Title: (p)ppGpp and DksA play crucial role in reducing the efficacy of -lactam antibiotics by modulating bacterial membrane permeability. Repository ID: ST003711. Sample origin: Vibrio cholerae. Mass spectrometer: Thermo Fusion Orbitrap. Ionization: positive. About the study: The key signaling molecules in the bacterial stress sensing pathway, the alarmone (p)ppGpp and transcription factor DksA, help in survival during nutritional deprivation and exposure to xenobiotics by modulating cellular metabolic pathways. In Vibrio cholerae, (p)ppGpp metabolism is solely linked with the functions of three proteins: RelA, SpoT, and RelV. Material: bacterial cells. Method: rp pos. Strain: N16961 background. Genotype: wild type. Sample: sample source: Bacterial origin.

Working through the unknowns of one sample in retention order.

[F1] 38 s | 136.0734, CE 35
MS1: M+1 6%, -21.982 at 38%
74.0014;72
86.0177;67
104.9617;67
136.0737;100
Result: Composition C6H11NNaO+; not identified further. This ion alone may not settle the call.

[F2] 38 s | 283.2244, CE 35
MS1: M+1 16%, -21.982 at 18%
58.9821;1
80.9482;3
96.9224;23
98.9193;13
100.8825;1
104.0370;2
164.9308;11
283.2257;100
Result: Composition C15H32NaO3+; not identified further. This ion alone may not settle the call.

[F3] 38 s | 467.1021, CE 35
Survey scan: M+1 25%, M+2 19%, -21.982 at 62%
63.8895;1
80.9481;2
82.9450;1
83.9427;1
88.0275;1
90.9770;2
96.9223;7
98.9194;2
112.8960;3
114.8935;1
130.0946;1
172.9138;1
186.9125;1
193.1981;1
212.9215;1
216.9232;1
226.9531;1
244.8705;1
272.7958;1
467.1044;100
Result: Reads as inorganic or metal-containing ion. Confidence 0.80.
